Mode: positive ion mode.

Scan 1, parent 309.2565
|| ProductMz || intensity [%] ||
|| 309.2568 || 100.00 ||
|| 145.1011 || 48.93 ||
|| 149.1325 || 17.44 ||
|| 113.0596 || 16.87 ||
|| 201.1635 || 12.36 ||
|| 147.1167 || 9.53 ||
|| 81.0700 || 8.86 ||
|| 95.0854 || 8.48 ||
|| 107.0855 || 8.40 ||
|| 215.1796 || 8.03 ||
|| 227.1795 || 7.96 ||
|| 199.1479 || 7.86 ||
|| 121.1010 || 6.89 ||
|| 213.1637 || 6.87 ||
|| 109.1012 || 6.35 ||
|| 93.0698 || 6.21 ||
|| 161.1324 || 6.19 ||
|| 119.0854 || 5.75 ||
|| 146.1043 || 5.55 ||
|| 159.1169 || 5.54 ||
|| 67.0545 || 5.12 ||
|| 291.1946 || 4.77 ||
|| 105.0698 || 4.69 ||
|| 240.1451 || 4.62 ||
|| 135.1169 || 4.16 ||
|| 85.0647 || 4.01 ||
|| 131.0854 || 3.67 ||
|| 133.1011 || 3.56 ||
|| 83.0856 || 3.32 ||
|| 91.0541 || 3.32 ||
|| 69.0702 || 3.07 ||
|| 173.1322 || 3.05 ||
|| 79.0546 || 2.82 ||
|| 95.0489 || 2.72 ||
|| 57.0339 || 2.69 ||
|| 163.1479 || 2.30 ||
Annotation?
Best ion formula, uncertain: C23H33+. Possibly formed in the source. Eluted at 4.7 min.
Assigned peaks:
309.2568 = C23H33+ (precursor)
227.1795 = C17H23+ (C6H10 lost)
215.1796 = C16H23+ (C7H10 lost)
213.1637 = C16H21+ (C7H12 lost)
201.1635 = C15H21+ (C8H12 lost)
199.1479 = C15H19+ (C8H14 lost)
173.1322 = C13H17+ (C10H16 lost)
163.1479 = C12H19+ (C11H14 lost)
161.1324 = C12H17+ (C11H16 lost)
159.1169 = C12H15+ (C11H18 lost)
149.1325 = C11H17+ (C12H16 lost)
147.1167 = C11H15+ (C12H18 lost)
145.1011 = C11H13+ (C12H20 lost)
135.1169 = C10H15+ (C13H18 lost)
131.0854 = C10H11+ (C13H22 lost)
119.0854 = C9H11+ (C14H22 lost)
109.1012 = C8H13+
107.0855 = C8H11+
105.0698 = C8H9+
95.0854 = C7H11+
93.0698 = C7H9+
91.0541 = C7H7+
83.0856 = C6H11+
81.0700 = C6H9+
79.0546 = C6H7+
69.0702 = C5H9+
67.0545 = C5H7+

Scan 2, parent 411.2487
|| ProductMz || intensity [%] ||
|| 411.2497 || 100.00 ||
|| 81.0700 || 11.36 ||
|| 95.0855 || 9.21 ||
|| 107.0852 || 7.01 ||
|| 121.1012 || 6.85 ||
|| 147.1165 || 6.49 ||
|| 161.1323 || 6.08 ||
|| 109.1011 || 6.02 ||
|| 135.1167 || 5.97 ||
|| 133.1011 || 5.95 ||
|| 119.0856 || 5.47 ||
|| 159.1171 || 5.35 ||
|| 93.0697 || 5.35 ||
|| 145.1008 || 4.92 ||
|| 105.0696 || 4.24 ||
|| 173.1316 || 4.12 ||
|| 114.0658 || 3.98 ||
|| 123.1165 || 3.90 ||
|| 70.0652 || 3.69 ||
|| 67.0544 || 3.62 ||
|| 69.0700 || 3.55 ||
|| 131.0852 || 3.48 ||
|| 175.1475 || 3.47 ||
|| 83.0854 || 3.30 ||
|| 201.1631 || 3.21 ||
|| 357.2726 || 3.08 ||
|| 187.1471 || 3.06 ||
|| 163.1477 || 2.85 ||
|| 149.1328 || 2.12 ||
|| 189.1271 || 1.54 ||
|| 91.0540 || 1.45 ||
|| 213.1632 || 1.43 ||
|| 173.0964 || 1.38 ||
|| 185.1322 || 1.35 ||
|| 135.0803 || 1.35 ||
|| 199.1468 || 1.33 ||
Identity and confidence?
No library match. Formula candidates: C21H35N2O6+ 0.33. By mass alone: 163.1477 C12H19+, 161.1323 C12H17+, 159.1171 C12H15+, 149.1328 C11H17+, 147.1165 C11H15+, 145.1008 C11H13+, 135.1167 C10H15+, 131.0852 C10H11+, 123.1165 C9H15+, 119.0856 C9H11+, 114.0658 C4H8N3O+, 109.1011 C8H13+, 107.0852 C8H11+, 105.0696 C8H9+, 95.0855 C7H11+, 93.0697 C7H9+, 91.0540 C7H7+, 83.0854 C6H11+, 81.0700 C6H9+, 70.0652 C4H8N+, 69.0700 C5H9+, 67.0544 C5H7+. Possible markers: 70.0652 (proline immonium). Eluted at 4.8 min.

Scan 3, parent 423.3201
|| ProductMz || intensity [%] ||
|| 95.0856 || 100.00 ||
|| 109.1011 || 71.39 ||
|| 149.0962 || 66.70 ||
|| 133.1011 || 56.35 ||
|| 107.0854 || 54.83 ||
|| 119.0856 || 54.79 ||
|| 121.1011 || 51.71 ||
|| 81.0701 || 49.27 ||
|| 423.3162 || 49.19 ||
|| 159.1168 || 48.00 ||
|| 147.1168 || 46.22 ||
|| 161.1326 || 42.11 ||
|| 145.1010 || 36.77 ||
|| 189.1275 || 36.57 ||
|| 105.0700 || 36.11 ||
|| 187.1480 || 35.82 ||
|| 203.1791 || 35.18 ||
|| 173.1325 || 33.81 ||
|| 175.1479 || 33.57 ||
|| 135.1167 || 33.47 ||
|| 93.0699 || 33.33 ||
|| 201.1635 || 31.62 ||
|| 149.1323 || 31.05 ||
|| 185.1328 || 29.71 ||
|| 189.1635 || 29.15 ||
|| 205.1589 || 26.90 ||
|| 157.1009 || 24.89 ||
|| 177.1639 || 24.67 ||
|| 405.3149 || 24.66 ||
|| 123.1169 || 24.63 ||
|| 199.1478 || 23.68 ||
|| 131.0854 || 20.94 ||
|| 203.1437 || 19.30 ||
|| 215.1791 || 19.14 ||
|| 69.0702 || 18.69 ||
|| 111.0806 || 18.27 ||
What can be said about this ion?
Best ion formula, uncertain: C24H43N2O4+. A better scan would help confirm this. Eluted at 4.8 min.
Assigned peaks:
215.1791 = C16H23+
205.1589 = C14H21O+
203.1791 = C15H23+
203.1437 = C14H19O+
201.1635 = C15H21+
199.1478 = C15H19+
189.1635 = C14H21+
189.1275 = C13H17O+
187.1480 = C14H19+
185.1328 = C14H17+
177.1639 = C13H21+
175.1479 = C13H19+
173.1325 = C13H17+
161.1326 = C12H17+
159.1168 = C12H15+
157.1009 = C12H13+
149.1323 = C11H17+
149.0962 = C10H13O+
147.1168 = C11H15+
145.1010 = C11H13+
135.1167 = C10H15+
131.0854 = C10H11+
123.1169 = C9H15+
119.0856 = C9H11+
111.0806 = C7H11O+
109.1011 = C8H13+
107.0854 = C8H11+
105.0700 = C8H9+
95.0856 = C7H11+
93.0699 = C7H9+
81.0701 = C6H9+
69.0702 = C5H9+

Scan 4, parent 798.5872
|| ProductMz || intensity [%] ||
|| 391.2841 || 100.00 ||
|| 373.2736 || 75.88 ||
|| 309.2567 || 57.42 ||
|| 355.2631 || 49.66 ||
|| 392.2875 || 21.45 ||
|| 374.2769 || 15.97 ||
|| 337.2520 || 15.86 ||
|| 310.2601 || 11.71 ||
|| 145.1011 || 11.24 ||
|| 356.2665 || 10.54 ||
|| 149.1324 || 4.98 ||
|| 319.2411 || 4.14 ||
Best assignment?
Likely 12-Ketolithocholic acid, CC(CCC(=O)O)C1CCC2C3CCC4CC(O)CCC4(C)C3CC(=O)C12C or a close isomer (C24H38O4, [2M+NH4]+). Likely class: Steroids and steroid derivatives. Another ion of the same compound would help confirm this. Eluted at 4.7 min.
Assigned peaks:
391.2841 = C24H39O4+
373.2736 = C24H37O3+
355.2631 = C24H35O2+
337.2520 = C24H33O+
319.2411 = C24H31+
309.2567 = C23H33+
149.1324 = C11H17+
145.1011 = C11H13+

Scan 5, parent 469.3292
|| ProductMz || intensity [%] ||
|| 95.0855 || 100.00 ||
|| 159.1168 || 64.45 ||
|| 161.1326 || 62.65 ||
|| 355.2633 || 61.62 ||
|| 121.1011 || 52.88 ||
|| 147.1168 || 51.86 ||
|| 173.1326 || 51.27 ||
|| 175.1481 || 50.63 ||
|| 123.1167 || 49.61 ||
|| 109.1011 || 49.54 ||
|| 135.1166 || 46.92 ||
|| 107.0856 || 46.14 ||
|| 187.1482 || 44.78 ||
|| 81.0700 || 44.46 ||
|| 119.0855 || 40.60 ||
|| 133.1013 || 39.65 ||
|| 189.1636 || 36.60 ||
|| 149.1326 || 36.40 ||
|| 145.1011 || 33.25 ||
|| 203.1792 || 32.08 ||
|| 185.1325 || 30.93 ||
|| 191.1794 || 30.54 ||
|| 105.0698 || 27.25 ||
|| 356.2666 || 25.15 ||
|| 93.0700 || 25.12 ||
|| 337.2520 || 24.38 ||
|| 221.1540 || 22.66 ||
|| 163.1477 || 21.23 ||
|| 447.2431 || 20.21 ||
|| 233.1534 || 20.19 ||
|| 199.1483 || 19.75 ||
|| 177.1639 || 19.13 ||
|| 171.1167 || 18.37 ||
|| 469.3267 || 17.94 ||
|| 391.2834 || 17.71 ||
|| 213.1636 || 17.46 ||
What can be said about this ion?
The ion is C30H45O4+. A better scan would help confirm this. Eluted at 4.7 min.
Assigned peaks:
469.3267 = C30H45O4+ (precursor)
391.2834 = C24H39O4+ (C6H6 lost)
355.2633 = C24H35O2+ (C6H10O2 lost)
337.2520 = C24H33O+ (C6H12O3 lost)
233.1534 = C15H21O2+
221.1540 = C14H21O2+
213.1636 = C16H21+
203.1792 = C15H23+
199.1483 = C15H19+
191.1794 = C14H23+
189.1636 = C14H21+
187.1482 = C14H19+
185.1325 = C14H17+
177.1639 = C13H21+
175.1481 = C13H19+
173.1326 = C13H17+
171.1167 = C13H15+
163.1477 = C12H19+
161.1326 = C12H17+
159.1168 = C12H15+
149.1326 = C11H17+
147.1168 = C11H15+
145.1011 = C11H13+
135.1166 = C10H15+
123.1167 = C9H15+
119.0855 = C9H11+
109.1011 = C8H13+
107.0856 = C8H11+
105.0698 = C8H9+
95.0855 = C7H11+
93.0700 = C7H9+
81.0700 = C6H9+

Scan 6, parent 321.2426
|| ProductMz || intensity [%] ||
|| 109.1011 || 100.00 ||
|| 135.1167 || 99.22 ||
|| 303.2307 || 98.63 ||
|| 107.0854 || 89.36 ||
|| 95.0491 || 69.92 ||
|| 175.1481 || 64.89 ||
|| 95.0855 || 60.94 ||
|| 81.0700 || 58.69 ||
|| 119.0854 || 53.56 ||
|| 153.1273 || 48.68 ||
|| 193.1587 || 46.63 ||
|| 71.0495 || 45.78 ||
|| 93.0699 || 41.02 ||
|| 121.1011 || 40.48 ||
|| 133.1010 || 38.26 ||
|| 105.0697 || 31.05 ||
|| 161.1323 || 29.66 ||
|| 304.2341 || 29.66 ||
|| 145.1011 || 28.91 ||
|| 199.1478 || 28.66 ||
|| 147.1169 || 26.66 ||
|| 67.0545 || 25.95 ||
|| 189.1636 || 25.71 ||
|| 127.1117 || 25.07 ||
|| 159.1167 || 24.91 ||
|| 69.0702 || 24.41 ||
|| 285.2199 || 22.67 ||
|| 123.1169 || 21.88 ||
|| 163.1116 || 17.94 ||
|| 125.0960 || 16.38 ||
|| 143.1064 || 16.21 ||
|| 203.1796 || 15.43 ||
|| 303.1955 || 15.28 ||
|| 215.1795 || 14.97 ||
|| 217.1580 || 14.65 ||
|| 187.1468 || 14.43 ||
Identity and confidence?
C20H33O3+; most likely C20H32O3 as [M+H]+. No structure assigned. Eluted at 4.7 min.
Assigned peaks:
303.2307 = C20H31O2+ (H2O lost)
285.2199 = C20H29O+ (2 H2O lost)
217.1580 = C15H21O+ (C5H12O2 lost)
215.1795 = C16H23+ (C4H10O3 lost)
203.1796 = C15H23+ (C5H10O3 lost)
193.1587 = C13H21O+ (C7H12O2 lost)
189.1636 = C14H21+ (C6H12O3 lost)
175.1481 = C13H19+ (C7H14O3 lost)
163.1116 = C11H15O+ (C9H18O2 lost)
161.1323 = C12H17+ (C8H16O3 lost)
159.1167 = C12H15+ (C8H18O3 lost)
153.1273 = C10H17O+ (C10H16O2 lost)
147.1169 = C11H15+ (C9H18O3 lost)
145.1011 = C11H13+ (C9H20O3 lost)
143.1064 = C8H15O2+ (C12H18O lost)
135.1167 = C10H15+ (C10H18O3 lost)
127.1117 = C8H15O+ (C12H18O2 lost)
125.0960 = C8H13O+ (C12H20O2 lost)
123.1169 = C9H15+ (C11H18O3 lost)
119.0854 = C9H11+
109.1011 = C8H13+
107.0854 = C8H11+
105.0697 = C8H9+
95.0855 = C7H11+
95.0491 = C6H7O+
93.0699 = C7H9+
81.0700 = C6H9+
71.0495 = C4H7O+
69.0702 = C5H9+
67.0545 = C5H7+

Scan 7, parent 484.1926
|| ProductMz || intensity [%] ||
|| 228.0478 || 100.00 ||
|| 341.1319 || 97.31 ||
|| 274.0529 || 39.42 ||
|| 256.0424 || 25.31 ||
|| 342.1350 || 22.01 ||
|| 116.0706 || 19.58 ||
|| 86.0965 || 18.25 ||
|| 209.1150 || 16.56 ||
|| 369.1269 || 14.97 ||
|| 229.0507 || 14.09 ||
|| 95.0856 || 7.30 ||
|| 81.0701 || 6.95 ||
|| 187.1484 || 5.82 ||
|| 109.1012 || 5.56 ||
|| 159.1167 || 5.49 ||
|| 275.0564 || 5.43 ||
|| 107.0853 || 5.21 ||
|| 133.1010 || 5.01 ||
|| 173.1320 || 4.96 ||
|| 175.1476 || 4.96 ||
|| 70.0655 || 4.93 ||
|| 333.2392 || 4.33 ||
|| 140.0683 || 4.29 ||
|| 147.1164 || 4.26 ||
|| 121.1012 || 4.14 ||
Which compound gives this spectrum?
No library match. No formula scored well. By mass alone: 159.1167 C12H15+, 116.0706 C5H10NO2+, 109.1012 C8H13+, 107.0853 C8H11+, 95.0856 C7H11+, 86.0965 C5H12N+, 81.0701 C6H9+. Possible markers: 86.0965 (leucine or isoleucine immonium). Eluted at 4.8 min.

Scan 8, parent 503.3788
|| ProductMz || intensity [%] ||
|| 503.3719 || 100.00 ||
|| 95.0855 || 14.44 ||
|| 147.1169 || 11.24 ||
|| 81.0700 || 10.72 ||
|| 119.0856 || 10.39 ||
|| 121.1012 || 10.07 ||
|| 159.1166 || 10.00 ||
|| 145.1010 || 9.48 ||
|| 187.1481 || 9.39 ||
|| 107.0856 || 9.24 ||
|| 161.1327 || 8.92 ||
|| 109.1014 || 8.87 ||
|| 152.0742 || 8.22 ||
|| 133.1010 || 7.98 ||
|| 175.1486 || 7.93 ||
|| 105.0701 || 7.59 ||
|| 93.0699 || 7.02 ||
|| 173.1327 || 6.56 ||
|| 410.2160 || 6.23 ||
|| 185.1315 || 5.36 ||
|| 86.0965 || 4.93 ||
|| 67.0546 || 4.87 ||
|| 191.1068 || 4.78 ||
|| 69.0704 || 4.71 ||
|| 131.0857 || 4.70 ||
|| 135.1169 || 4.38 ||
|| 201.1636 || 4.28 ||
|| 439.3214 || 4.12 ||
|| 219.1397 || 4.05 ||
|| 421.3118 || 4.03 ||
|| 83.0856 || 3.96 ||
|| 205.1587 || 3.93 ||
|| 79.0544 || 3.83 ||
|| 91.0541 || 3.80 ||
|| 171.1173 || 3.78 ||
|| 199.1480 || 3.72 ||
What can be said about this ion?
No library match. No formula scored well. By mass alone: 173.1327 C13H17+, 171.1173 C13H15+, 161.1327 C12H17+, 159.1166 C12H15+, 147.1169 C11H15+, 145.1010 C11H13+, 135.1169 C10H15+, 131.0857 C10H11+, 119.0856 C9H11+, 109.1014 C8H13+, 107.0856 C8H11+, 105.0701 C8H9+, 95.0855 C7H11+, 93.0699 C7H9+, 91.0541 C7H7+, 86.0965 C5H12N+, 83.0856 C6H11+, 81.0700 C6H9+, 79.0544 C6H7+, 69.0704 C5H9+, 67.0546 C5H7+. Possible markers: 91.0541 (benzyl or tropylium), 86.0965 (leucine or isoleucine immonium). Eluted at 4.8 min.

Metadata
Organism or sample type: Mus musculus
MS platform: Q Exactive
Study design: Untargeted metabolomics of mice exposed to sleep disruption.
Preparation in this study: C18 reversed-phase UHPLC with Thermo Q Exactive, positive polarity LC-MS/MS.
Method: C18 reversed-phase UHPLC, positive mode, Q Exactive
Strain: C57BL/6N
Treatment: sleep disruption (group not specified)
Title: ONR MouseStudy
MassIVE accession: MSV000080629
